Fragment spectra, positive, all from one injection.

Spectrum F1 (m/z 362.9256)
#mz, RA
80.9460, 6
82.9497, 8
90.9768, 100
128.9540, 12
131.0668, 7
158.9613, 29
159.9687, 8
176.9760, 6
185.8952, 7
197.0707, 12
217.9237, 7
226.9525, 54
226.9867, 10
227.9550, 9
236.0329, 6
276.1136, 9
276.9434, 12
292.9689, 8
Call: Likely inorganic or metal-containing ion. RT = 13.6 min

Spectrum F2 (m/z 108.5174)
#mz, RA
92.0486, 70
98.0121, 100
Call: Likely inorganic or metal-containing ion. A better scan would help confirm this. RT = 13.5 min

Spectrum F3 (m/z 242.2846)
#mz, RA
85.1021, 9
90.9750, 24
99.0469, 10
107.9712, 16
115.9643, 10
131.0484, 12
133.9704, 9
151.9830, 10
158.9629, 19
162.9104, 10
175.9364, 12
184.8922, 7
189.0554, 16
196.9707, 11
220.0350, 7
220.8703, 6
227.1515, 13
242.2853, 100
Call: Tentative composition C16H36N+. RT = 13.5 min

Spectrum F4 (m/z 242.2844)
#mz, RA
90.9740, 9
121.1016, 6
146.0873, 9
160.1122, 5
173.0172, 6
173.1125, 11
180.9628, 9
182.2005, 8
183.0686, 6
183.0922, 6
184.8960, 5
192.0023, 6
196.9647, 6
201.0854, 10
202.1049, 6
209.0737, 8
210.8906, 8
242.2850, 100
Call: Tentative composition C16H36N+. RT = 13.5 min

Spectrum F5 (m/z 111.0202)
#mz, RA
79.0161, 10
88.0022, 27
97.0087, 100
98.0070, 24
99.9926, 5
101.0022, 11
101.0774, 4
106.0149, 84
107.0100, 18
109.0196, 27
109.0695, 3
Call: Tentative composition C2H8O3P+. A better scan would help confirm this. Much of the strong signal is not assigned to this ion. RT = 13.6 min

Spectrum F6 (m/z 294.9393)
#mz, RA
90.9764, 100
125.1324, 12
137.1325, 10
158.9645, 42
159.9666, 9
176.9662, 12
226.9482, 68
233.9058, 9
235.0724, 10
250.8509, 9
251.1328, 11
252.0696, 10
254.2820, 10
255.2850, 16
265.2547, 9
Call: Likely inorganic or metal-containing ion. RT = 13.5 min

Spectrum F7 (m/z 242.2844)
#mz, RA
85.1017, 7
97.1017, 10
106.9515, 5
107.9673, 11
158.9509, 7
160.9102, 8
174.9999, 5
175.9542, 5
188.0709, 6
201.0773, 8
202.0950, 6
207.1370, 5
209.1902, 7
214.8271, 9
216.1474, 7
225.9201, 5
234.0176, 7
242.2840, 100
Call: Tentative composition C16H36N+. RT = 13.6 min

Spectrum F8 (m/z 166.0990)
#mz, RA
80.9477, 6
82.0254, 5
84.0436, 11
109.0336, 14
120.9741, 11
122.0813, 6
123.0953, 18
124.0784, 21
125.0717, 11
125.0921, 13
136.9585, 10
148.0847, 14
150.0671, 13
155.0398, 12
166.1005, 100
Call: Fragments with one fitting formula: 125.0717 C6H9N2O+. RT = 13.4 min

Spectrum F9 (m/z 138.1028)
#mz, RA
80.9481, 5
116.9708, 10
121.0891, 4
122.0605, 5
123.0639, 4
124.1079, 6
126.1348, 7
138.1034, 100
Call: Tentative composition C7H12N3+. RT = 13.5 min

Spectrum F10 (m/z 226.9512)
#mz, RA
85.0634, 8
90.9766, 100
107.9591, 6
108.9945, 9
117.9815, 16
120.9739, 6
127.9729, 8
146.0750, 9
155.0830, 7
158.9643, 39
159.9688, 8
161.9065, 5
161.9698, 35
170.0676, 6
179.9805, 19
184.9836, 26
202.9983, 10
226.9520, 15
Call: Likely inorganic or metal-containing ion. RT = 13.4 min

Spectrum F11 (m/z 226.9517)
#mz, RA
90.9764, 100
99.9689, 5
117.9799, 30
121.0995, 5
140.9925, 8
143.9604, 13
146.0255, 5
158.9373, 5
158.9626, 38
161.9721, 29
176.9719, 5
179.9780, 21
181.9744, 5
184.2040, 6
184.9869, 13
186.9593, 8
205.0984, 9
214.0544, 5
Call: Likely inorganic or metal-containing ion. A better scan would help confirm this. RT = 13.4 min

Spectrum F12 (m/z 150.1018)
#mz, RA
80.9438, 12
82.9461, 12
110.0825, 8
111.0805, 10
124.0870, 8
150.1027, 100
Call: Tentative composition C8H12N3+. A better scan would help confirm this. RT = 13.3 min

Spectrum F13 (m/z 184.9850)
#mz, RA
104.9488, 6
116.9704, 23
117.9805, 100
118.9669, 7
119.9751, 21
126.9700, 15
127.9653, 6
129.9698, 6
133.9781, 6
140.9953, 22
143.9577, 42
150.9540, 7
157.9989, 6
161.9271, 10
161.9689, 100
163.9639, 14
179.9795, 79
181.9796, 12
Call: Likely inorganic or metal-containing ion. RT = 13.4 min

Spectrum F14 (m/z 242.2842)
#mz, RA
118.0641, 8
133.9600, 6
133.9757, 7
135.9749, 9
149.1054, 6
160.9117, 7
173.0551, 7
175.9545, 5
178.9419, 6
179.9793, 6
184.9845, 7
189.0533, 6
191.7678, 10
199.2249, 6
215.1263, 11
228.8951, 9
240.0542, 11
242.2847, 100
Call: Tentative composition C16H36N+. RT = 13.4 min

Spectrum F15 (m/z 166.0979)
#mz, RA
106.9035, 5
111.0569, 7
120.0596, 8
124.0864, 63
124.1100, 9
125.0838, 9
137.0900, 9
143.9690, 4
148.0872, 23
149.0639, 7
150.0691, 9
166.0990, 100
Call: Candidate ion formulas, none certain: C8H12N3O+ (42% of fragment height). If right, neutral C8H11N3O, [M+H]+. Under C8H12N3O+: peaks explained: 148.0872 C8H10N3+, 124.0864 C6H10N3+. Neutral losses: H2O to 148.0872, C2H2O to 124.0864. RT = 13.3 min

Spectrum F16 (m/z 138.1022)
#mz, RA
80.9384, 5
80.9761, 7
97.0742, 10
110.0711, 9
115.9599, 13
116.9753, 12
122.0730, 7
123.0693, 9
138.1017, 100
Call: Tentative composition C7H12N3+. RT = 13.6 min

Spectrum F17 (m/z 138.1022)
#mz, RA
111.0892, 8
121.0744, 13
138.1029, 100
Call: Likely formula C7H11N3 ([M+H]+, ion C7H12N3+). A better scan would help confirm this. RT = 13.6 min.
Possible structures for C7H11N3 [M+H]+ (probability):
- 5-imino-4-propan-2-ylpyrrol-2-amine, CC(C)C1=CC(N)=NC1=N: 0.11
- (4,6-dimethyl-4H-pyrimidin-5-ylidene)methanamine, CC1=NC=NC(C)C1=CN: 0.03
- none of these: 0.86
Annotated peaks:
- 138.1029 precursor
- 121.0744 C7H9N2+ loss of NH3

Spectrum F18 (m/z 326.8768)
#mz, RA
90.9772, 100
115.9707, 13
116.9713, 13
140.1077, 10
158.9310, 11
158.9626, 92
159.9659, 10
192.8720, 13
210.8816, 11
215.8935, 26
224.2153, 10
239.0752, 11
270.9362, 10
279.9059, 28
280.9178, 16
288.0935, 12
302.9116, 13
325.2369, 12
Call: Likely inorganic or metal-containing ion. A better scan would help confirm this. RT = 13.4 min

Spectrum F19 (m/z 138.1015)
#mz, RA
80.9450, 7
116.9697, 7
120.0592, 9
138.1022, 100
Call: Tentative composition C7H12N3+. A better scan would help confirm this. RT = 13.5 min

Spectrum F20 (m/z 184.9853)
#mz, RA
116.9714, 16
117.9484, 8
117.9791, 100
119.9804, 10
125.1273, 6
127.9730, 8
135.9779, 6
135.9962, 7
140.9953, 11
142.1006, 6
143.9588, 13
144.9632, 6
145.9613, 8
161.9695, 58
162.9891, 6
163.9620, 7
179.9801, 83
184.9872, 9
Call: Likely inorganic or metal-containing ion. RT = 13.3 min

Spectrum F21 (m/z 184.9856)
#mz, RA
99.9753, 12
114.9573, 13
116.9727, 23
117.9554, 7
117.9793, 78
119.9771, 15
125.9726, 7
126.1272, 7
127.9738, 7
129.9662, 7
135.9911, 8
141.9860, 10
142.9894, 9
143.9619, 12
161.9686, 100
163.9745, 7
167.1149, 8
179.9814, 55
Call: Likely inorganic or metal-containing ion. RT = 13.3 min

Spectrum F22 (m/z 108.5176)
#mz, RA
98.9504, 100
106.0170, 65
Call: Likely inorganic or metal-containing ion. A better scan would help confirm this. RT = 13.5 min

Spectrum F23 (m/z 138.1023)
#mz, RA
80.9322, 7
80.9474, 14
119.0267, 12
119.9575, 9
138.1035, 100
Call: Likely formula C7H11N3 ([M+H]+, ion C7H12N3+). RT = 13.4 min

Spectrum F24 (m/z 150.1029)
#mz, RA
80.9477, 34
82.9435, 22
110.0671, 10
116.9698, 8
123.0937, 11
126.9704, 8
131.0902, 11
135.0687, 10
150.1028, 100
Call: Tentative composition C8H12N3+. A better scan would help confirm this. RT = 13.6 min

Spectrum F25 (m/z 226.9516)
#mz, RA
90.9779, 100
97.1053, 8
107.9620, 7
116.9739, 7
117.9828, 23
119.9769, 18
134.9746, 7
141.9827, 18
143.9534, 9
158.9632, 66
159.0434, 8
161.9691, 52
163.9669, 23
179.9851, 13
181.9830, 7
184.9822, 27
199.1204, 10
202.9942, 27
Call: Likely inorganic or metal-containing ion. RT = 13.4 min

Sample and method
Species: Citrus sinensis
Acquired on: maXis 4G
Preparation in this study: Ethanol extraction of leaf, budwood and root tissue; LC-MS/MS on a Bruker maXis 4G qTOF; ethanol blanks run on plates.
This injection: disease rating: 1; genotype: rootstock Sour Orange; strain: Parson Brown scion; extract: ethanol; setting: orchard grove; health: Survivor; material: Leaf
Data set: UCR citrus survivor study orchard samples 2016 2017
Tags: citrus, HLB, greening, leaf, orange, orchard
